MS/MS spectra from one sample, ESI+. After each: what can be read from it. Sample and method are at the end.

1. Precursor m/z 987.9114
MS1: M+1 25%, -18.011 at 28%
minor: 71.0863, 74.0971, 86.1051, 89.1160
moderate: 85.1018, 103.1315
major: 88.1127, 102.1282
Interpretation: Best ion formula, uncertain: C63H120NO6+. Likely class: Glycerolipids. What was isolated is the M+1 isotope of that ion. Confidence 0.81. Retention 1714 s. Energy setting: 30.

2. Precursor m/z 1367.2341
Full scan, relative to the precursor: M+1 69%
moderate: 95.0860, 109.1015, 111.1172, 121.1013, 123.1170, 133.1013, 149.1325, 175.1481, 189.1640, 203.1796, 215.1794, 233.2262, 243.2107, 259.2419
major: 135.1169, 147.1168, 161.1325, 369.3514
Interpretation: Probably CE 20:3, C47H78O2, as [2M+NH4]+. Another ion of the same compound would help confirm this. Confidence 0.89. Retention 1715 s. Energy setting: 30.

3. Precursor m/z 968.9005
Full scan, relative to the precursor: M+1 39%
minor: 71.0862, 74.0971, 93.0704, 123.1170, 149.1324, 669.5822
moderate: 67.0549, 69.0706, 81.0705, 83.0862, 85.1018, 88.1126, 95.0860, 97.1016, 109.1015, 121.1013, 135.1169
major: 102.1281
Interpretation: Best ion formula, uncertain: C63H118NO5+. Another ion of the same compound would help confirm this. Confidence 0.80. Retention 1715 s. Energy setting: 30.

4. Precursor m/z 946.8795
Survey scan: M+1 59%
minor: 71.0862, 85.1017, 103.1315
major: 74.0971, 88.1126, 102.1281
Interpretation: Best ion formula, uncertain: C60H116NO6+. Confidence 0.73. Retention 1717 s. Energy setting: 30.

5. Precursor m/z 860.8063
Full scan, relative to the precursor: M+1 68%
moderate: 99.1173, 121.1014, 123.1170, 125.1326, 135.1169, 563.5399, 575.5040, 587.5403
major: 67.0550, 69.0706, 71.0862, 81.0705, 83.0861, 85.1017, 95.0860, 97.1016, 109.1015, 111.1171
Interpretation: Likely formula C55H102O5 ([M+NH4]+, ion C55H106NO5+). Likely class: Glycerolipids. Confidence 0.81. Retention 1719 s. Energy setting: 30.

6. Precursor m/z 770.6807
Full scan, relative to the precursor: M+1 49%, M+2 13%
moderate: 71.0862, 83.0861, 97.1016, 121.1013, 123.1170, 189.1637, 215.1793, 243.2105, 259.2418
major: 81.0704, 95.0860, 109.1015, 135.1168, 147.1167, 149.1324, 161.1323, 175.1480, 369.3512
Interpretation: Peaks explained: 369.3512 C27H45+, 161.1323 C12H17+, 147.1167 C11H15+, 135.1168 C10H15+. Likely formula C53H84O2 ([M+NH4]+, ion C53H88NO2+). Likely class: Steroids and steroid derivatives. Confidence 0.94. Retention 1719 s. Energy setting: 30.

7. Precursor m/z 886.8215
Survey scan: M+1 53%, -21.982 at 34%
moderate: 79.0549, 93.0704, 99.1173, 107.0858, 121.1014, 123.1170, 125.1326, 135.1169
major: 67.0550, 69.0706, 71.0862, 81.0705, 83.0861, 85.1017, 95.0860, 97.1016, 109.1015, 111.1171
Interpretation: Likely formula C57H104O5 ([M+NH4]+, ion C57H108NO5+). Confidence 0.86. Retention 1720 s. Energy setting: 30.

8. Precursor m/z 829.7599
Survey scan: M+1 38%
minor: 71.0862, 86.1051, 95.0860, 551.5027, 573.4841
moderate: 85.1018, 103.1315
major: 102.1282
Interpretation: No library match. No formula scored well. By mass alone: 102.1282 C6H16N+, 85.1018 C6H13+. Retention 1720 s. Energy setting: 30.

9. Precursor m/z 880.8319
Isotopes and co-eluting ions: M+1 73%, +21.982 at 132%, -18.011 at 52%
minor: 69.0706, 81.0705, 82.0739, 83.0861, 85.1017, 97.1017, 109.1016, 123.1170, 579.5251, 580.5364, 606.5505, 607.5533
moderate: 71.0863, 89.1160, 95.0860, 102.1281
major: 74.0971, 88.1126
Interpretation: Fragments: 95.0860 C7H11+, 71.0863 C5H11+. Best ion formula, uncertain: C55H110NO6+. Confidence 0.85. Retention 1722 s. Energy setting: 30.

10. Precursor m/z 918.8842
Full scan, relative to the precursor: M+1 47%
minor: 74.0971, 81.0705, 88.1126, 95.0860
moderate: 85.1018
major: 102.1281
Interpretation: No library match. No formula scored well. By mass alone: 102.1281 C6H16N+, 85.1018 C6H13+. Retention 1722 s. Energy setting: 30.

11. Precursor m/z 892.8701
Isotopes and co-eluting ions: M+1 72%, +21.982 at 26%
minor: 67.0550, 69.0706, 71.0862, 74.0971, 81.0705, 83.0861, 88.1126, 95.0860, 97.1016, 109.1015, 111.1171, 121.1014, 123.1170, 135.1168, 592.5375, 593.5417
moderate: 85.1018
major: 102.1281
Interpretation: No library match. No formula scored well. By mass alone: 102.1281 C6H16N+, 85.1018 C6H13+. Retention 1722 s. Energy setting: 30.

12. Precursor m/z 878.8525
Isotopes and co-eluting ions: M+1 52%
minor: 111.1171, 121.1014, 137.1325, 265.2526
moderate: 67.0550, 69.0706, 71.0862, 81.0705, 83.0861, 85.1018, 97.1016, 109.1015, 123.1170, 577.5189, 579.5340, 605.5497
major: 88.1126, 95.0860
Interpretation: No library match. No formula scored well. By mass alone: 95.0860 C7H11+, 88.1126 C5H14N+, 83.0861 C6H11+, 81.0705 C6H9+, 71.0862 C5H11+. Retention 1722 s. Energy setting: 30.

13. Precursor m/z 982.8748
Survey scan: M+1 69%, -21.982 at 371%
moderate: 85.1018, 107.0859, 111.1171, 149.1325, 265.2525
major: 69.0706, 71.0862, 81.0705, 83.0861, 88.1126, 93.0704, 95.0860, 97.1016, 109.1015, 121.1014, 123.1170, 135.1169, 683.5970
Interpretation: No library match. No formula scored well. By mass alone: 109.1015 C8H13+, 95.0860 C7H11+, 88.1126 C5H14N+, 83.0861 C6H11+, 81.0705 C6H9+. Retention 1724 s. Energy setting: 30.

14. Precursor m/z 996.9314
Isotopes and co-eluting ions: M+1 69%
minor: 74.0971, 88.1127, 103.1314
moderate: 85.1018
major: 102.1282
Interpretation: Best ion formula, uncertain: C65H122NO5+. Another ion of the same compound would help confirm this. Confidence 0.77. Retention 1724 s. Energy setting: 30.

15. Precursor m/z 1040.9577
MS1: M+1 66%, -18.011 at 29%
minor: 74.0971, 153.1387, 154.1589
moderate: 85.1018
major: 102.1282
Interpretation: Best ion formula, uncertain: C67H126NO6+. Confidence 0.60. Retention 1724 s. Energy setting: 30.

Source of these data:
Sample origin: Homo sapiens
Acquired on: Thermo Q Exactive Orbitrap
Sample: material: pancreatic cancer cells; strain: MiaPaCa-2; extract: methanol/MTBE/water lipid extraction (upper MTBE phase); chromatography: Reversed phase; Cadenza CD-C18 HPLC column (3.0 μm) 2.0 mm i.d. x 150 mm length (Imtakt, CD025)
Study: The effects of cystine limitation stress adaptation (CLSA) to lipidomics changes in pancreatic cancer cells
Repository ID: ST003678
